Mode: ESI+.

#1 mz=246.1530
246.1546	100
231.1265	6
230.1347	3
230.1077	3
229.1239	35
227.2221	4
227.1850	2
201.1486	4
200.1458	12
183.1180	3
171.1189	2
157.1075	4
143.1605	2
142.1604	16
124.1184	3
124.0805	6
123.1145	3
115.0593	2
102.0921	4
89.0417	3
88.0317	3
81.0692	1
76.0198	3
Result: Tentatively 2-octyl-1,3-thiazolidine-4-carboxylic acid, CCCCCCCCC1NC(C(=O)O)CS1 (C12H23NO2S, [M+H]+). Likely class: Carboxylic acids and derivatives. Retention 3.4 min.
Ranked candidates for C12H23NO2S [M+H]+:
  2-octyl-1,3-thiazolidine-4-carboxylic acid, CCCCCCCCC1NC(C(=O)O)CS1 (0.66)
  other (0.34)
Annotated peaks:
  246.1546 precursor
  229.1239 C12H21O2S+
  200.1458 C11H22NS+
  171.1189 C10H19S+
  142.1604 C9H20N+
  102.0921 C5H12NO+
  89.0417 C4H9S+

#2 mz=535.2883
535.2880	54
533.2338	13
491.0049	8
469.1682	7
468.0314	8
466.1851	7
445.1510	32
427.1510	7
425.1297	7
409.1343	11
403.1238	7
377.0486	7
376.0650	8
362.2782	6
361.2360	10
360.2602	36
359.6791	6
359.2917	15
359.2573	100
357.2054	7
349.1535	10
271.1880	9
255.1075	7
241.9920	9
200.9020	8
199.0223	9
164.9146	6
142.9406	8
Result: Ion formula probably C27H44NaO9+. A better scan would help confirm this. Retention 3.4 min.
Annotated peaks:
  357.2054 C20H30NaO4+
  255.1075 C9H19O8+

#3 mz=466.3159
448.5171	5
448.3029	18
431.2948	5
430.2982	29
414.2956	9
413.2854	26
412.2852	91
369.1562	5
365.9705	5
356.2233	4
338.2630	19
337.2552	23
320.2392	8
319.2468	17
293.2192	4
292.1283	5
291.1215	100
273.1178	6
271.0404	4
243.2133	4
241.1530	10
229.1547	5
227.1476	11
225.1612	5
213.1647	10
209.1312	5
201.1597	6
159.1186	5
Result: C26H44NO6+; most likely C26H43NO6 as [M+H]+. No structure assigned. Likely class: Steroids and steroid derivatives. Retention 3.4 min.
Ranked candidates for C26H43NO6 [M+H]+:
  glycocholic acid, CC(CCC(=O)NCC(=O)O)C1CCC2C3C(O)CC4CC(O)CCC4(C)C3CC(O)C12C (0.10)
  CC(CCC(=O)NCC(=O)O)C1CCC2C3(O)CCC4CC(O)CCC4(C)C3CC(O)C12C (0.06)
  glycohyocholic acid, CC(CCC(=O)NCC(=O)O)C1CCC2C3C(O)C(O)C4CC(O)CCC4(C)C3CCC12C (0.05)
  other (0.79)
Annotated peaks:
  448.3029 C26H42NO5+
  430.2982 C26H40NO4+
  413.2854 C23H41O6+
  412.2852 C26H38NO3+
  320.2392 C23H30N+
  319.2468 C17H35O5+
  225.1612 C17H21+
  213.1647 C16H21+
  209.1312 C16H17+

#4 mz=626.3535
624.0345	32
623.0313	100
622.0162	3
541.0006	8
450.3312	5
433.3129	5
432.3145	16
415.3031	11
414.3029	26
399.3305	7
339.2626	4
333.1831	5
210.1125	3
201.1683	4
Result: C32H52NO11+; most likely C32H51NO11 as [M+H]+. No structure assigned. Much of the strong signal is not assigned to this ion. Retention 3.4 min.

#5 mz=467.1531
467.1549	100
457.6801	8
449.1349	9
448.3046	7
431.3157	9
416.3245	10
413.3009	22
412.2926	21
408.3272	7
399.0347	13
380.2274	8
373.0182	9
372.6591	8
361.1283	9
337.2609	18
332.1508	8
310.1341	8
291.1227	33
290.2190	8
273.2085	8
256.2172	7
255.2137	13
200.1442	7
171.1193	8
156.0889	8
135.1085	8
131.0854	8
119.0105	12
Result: The ion is C20H28NaO11+. A better scan would help confirm this. Retention 3.4 min.

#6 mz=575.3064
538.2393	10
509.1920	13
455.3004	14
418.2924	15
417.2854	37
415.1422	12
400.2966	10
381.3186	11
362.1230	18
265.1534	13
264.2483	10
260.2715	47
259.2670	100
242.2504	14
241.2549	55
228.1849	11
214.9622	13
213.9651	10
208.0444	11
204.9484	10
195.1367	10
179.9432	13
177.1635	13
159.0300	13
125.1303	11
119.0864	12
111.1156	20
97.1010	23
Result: Ion formula probably C28H47O12+. A better scan would help confirm this. Retention 3.5 min.

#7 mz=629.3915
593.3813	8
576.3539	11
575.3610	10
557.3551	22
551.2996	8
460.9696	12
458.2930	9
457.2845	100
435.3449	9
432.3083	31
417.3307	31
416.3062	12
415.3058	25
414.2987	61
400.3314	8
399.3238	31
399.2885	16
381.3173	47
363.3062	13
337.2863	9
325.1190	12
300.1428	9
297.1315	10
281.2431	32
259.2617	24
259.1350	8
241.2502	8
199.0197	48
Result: Ion formula probably C33H57O11+. A better scan would help confirm this. Retention 3.5 min.

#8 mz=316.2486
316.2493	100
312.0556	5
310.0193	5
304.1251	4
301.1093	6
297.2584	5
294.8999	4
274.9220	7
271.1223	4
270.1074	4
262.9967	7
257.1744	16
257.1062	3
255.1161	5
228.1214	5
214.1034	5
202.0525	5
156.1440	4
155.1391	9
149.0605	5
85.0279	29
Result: The ion is C17H34NO4+. Retention 3.5 min.

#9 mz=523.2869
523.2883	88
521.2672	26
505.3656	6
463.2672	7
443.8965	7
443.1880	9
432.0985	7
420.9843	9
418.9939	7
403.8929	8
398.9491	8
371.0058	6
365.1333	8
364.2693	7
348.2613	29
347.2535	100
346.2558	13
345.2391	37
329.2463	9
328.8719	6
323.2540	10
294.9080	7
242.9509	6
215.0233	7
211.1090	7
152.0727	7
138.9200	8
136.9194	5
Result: Ion formula probably C26H44NaO9+. Retention 3.5 min.
Annotated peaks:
  523.2883 precursor
  463.2672 C24H40NaO7+
  347.2535 C20H36NaO3+
  323.2540 C18H36NaO3+
  211.1090 C13H16NaO+

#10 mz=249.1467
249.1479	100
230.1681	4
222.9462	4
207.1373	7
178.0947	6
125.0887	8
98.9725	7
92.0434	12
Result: The ion is C13H22NaO3+. Another ion of the same compound would help confirm this. Retention 3.6 min.

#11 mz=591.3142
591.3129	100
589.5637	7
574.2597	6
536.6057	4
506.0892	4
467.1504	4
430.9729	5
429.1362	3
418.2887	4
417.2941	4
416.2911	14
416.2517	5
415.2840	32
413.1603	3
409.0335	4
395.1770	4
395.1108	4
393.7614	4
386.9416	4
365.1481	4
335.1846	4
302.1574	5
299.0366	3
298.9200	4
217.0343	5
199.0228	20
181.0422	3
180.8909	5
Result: Ion formula probably C30H48NaO10+. Retention 3.6 min.
Ranked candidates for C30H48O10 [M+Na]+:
  hyodeoxycholate 6-O-(beta-glucuronate), CC(CCC(=O)O)C1CCC2C3CC(OC4OC(C(=O)O)C(O)C(O)C4O)C4CC(O)CCC4(C)C3CCC12C (0.14)
  chenodeoxycholoyl-24-O-(beta-glucuronate), CC(CCC(=O)OC1OC(C(=O)O)C(O)C(O)C1O)C1CCC2C3C(O)CC4CC(O)CCC4(C)C3CCC12C (0.06)
  hyodeoxycholoyl-24-O-(beta-glucuronate), CC(CCC(=O)OC1OC(C(=O)O)C(O)C(O)C1O)C1CCC2C3CC(O)C4CC(O)CCC4(C)C3CCC12C (0.04)
  deoxycholoyl-24-O-(beta-glucuronate), CC(CCC(=O)OC1OC(C(=O)O)C(O)C(O)C1O)C1CCC2C3CCC4CC(O)CCC4(C)C3CC(O)C12C (0.03)
  other (0.73)
Annotated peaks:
  591.3129 precursor
  217.0343 C8H9O7+

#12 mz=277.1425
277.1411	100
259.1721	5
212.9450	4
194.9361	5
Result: Ion formula probably C16H21O4+. A better scan would help confirm this. Retention 3.6 min.

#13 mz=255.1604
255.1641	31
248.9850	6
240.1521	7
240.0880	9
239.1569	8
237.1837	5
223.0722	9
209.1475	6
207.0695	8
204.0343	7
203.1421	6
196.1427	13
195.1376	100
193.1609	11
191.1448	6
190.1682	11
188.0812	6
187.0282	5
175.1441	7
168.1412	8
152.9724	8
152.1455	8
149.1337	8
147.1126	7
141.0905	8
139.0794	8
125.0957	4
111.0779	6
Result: C14H23O4+; most likely C14H22O4 as [M+H]+. No structure assigned. A better scan would help confirm this. Retention 3.6 min.
Annotated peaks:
  195.1376 C12H19O2+
  191.1448 C13H19O+
  149.1337 C11H17+
  141.0905 C8H13O2+
  125.0957 C8H13O+

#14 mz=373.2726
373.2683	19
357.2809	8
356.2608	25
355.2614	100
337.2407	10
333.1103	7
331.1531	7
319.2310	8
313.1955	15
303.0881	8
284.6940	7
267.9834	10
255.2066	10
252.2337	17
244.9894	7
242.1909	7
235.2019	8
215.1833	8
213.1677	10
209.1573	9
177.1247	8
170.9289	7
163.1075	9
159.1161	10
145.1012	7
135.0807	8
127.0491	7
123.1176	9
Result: Ion formula probably C24H37O3+. Retention 3.7 min.
Annotated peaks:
  355.2614 C24H35O2+
  159.1161 C12H15+
  145.1012 C11H13+
  135.0807 C9H11O+
  123.1176 C9H15+

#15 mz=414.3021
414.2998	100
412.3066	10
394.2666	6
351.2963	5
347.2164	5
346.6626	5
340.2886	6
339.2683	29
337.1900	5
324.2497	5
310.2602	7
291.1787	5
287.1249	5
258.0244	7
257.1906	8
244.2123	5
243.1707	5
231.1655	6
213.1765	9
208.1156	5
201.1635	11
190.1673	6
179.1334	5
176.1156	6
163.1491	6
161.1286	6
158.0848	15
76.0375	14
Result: Ion formula probably C26H40NO3+. Possibly formed in the source. Retention 3.7 min.

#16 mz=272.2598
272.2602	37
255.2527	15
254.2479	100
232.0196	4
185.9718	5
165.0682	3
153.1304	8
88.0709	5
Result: C16H34NO2+; most likely C16H33NO2 as [M+H]+. No structure assigned. Retention 3.7 min.
Ranked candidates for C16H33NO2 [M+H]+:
  CCCCCCCCCCCCN1CCOC(O)C1 (in silico) (0.11)
  other (0.89)
Annotated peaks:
  272.2602 precursor
  254.2479 C16H32NO+

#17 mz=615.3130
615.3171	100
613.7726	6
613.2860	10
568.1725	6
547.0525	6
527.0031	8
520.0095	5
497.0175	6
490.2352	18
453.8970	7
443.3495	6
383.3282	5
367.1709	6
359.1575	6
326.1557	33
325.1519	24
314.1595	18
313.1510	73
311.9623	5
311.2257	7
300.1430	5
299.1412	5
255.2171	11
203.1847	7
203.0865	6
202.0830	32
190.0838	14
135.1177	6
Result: C33H44N4NaO6+; most likely C33H44N4O6 as [M+Na]+. No structure assigned. Another ion of the same compound would help confirm this. Retention 3.8 min.
Annotated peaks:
  615.3171 precursor
  203.1847 C9H23N4O+
  135.1177 C10H15+

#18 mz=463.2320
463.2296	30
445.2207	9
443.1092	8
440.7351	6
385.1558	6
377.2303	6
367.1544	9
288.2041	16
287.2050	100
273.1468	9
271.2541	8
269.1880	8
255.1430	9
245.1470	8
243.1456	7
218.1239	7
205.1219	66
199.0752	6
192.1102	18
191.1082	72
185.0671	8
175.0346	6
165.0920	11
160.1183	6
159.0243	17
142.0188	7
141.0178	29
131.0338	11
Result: The ion is C25H35O8+. Retention 3.8 min.
Annotated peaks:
  463.2296 precursor
  445.2207 C25H33O7+
  377.2303 C22H33O5+
  367.1544 C22H23O5+
  273.1468 C17H21O3+
  269.1880 C19H25O+
  255.1430 C10H23O7+
  205.1219 C13H17O2+
  199.0752 C13H11O2+
  191.1082 C12H15O2+
  185.0671 C5H13O7+
  165.0920 C10H13O2+
  141.0178 C6H5O4+
  131.0338 C5H7O4+

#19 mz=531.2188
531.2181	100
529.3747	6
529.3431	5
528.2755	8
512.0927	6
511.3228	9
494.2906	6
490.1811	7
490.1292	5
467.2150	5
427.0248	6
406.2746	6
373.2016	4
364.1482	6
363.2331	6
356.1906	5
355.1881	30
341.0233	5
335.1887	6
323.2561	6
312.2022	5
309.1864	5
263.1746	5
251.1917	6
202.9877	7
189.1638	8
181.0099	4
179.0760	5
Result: Ion formula probably C26H36NaO10+. Retention 3.8 min.

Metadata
Sample origin: Homo sapiens
Mass spectrometer: maXis
Study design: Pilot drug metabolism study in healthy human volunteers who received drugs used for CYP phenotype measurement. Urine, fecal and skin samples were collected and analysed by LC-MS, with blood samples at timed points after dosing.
Dataset: DrugMetabolism
Repository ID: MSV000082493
